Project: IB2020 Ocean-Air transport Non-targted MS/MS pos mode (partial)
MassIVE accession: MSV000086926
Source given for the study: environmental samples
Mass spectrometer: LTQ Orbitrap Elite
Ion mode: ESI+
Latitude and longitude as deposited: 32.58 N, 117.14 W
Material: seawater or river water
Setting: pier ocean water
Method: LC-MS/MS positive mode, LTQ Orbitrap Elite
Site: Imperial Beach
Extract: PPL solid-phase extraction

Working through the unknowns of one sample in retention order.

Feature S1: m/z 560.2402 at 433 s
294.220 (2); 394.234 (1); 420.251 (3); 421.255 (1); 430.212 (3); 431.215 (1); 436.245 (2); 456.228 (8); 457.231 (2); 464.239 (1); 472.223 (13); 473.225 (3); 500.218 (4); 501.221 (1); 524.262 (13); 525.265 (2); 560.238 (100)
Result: Neutral losses: HCl to 524.262, C2H4O2 to 500.218.

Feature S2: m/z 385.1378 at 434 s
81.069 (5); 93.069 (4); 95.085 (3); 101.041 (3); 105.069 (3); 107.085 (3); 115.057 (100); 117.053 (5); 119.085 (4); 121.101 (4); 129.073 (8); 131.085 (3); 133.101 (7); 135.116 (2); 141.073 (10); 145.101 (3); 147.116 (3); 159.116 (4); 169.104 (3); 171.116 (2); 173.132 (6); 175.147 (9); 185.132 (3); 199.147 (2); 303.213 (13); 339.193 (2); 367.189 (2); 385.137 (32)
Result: By mass alone: 173.132 C13H17+, 133.101 C10H13+, 81.069 C6H9+.

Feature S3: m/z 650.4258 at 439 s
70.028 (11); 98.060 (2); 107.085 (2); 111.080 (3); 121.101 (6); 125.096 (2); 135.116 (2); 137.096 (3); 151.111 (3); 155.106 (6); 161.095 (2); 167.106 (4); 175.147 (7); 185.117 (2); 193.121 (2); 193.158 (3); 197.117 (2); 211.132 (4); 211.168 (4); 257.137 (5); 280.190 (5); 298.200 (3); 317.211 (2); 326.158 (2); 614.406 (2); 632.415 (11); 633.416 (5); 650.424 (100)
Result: Tentative composition C36H60NO9+.

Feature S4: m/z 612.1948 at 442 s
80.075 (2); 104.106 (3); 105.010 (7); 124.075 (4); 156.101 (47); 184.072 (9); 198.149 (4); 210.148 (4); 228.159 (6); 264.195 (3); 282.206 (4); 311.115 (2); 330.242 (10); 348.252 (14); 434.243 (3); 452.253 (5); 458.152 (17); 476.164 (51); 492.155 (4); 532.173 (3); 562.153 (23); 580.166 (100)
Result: Neutral losses: CH4O to 580.166. By mass alone: 156.101 C8H14NO2+.

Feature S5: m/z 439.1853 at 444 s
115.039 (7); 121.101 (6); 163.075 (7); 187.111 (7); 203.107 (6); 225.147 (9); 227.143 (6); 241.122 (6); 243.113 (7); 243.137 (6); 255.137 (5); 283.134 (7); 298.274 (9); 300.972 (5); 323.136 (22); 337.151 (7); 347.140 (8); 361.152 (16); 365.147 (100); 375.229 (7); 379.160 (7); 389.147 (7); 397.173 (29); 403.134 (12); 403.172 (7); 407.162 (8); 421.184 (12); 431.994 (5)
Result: Neutral losses: C2H2O to 397.173. Tentative composition C24H27N2O6+.

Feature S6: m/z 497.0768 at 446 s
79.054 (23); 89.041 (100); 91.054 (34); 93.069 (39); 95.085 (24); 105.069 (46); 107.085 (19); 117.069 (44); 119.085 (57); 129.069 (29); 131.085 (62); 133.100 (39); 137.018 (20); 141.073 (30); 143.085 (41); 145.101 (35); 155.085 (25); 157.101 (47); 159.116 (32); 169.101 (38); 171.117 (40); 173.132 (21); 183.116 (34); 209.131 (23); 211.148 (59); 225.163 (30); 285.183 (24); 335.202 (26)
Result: By mass alone: 157.101 C12H13+, 131.085 C10H11+, 119.085 C9H11+.

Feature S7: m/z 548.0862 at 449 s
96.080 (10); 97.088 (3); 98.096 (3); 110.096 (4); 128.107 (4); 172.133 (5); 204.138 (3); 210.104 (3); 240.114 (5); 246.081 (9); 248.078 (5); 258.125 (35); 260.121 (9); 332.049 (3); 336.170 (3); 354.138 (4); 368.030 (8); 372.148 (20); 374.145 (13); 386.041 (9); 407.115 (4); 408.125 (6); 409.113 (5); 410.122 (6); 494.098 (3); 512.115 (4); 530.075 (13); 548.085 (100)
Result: Neutral losses: H2O to 530.075. By mass alone: 128.107 C7H14NO+, 110.096 C7H12N+, 96.080 C6H10N+.

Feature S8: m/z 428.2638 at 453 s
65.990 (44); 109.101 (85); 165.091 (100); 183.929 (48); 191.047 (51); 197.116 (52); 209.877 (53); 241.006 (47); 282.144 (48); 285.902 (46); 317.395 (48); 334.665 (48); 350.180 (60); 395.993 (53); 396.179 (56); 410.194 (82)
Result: Tentative composition C22H38NO7+. A better scan would help confirm this.

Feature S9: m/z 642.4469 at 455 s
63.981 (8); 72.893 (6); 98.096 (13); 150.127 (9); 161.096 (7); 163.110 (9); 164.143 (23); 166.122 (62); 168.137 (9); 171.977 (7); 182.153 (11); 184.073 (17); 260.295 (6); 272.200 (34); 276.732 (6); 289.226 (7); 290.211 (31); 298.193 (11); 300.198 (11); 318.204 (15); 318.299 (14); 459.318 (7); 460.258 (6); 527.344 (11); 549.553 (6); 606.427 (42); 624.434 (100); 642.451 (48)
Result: Neutral losses: H2O to 624.434. Likely formula C37H59N3O6 ([M+H]+, ion C37H60N3O6+). A better scan would help confirm this.
Chance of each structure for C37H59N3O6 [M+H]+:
CCCCCC1C=CC(CCCCCC(C(=O)O)C(O)CCC2(O)CC(CC3=CCNC(N)=C3)CC2(O)Cc2ccc[nH]2)C(O)C1 (10%)
CCCCCC1C=CC(CCCCCC(C(=O)O)C(O)CCC2(O)CC(CC3=CCNC(N)=C3)CC2C(O)c2ccc[nH]2)C(O)C1 (3%)
not listed (87%)

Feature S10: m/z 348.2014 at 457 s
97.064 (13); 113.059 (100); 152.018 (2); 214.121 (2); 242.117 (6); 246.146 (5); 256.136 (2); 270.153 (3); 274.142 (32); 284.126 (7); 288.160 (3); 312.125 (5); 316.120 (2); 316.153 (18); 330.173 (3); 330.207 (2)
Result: Tentative composition C16H30NO7+.
Chance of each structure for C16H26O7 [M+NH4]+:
Tetraethylene glycol dimethacrylate, C=C(C)C(=O)OCCOCCOCCOCCOC(=O)C(=C)C (44%)
not listed (56%)

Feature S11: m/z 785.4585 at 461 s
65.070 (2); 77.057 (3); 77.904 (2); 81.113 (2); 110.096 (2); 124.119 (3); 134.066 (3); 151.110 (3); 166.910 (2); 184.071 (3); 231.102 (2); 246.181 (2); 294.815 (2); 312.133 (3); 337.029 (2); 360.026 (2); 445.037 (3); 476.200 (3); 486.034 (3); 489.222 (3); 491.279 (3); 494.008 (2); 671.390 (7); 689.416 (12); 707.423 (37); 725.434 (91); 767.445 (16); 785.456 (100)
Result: Neutral losses: H2O to 767.445, C2H4O2 to 725.434.

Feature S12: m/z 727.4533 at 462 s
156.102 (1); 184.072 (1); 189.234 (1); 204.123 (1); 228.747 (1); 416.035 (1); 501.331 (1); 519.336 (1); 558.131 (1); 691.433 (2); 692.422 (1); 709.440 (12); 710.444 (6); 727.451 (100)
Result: Neutral losses: H2O to 709.440. Likely formula C41H62N2O9 ([M+H]+, ion C41H63N2O9+).

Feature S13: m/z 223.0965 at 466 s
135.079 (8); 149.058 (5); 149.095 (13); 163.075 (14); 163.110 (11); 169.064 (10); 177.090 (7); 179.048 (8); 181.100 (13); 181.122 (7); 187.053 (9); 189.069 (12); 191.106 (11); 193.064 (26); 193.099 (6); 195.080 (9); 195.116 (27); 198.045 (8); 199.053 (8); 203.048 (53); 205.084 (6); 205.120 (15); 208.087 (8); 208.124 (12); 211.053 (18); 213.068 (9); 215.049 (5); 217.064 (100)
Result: Neutral losses: C2H4O2 to 163.075, C2H2O3 to 149.095. Composition C12H15O4+; not identified further. A better scan would help confirm this.

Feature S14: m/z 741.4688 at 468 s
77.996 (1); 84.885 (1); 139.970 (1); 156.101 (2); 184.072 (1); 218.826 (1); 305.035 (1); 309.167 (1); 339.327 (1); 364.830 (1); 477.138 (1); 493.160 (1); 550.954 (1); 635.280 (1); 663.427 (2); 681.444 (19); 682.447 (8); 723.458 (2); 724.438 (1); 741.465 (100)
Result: Neutral losses: C2H4O2 to 681.444. By mass alone: 156.101 C8H14NO2+.

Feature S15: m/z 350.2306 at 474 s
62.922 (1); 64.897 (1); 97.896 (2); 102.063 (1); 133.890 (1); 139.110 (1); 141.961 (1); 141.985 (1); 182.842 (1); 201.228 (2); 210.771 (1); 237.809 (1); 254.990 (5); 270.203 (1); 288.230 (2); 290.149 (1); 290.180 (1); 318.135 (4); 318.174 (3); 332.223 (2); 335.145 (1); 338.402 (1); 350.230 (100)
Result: Tentative composition C18H33NNaO4+. A better scan would help confirm this.

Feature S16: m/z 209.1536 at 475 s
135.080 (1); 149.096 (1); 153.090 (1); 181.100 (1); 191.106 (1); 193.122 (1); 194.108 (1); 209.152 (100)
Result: Neutral losses: C4H8 to 153.090. Tentative composition C13H21O2+.

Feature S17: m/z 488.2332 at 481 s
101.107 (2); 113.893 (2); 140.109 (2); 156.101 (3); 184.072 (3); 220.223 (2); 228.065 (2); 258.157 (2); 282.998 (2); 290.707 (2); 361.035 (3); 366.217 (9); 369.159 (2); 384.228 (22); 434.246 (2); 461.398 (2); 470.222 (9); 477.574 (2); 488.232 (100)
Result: Neutral losses: H2O to 470.222. By mass alone: 156.101 C8H14NO2+, 101.107 C5H13N2+.

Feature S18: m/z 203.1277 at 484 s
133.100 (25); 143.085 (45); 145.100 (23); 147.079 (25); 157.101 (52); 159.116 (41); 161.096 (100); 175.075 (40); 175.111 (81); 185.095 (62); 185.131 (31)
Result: Tentative composition C10H19O4+. May be an in-source fragment.

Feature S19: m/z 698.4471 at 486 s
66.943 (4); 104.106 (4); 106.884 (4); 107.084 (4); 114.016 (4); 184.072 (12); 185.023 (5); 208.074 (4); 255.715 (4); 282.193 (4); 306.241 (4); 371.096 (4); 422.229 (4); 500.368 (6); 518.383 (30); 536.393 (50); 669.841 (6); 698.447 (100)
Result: Neutral losses: C6H10O5 to 536.393, C6H12O6 to 518.383. Tentative composition C37H64NO11+.
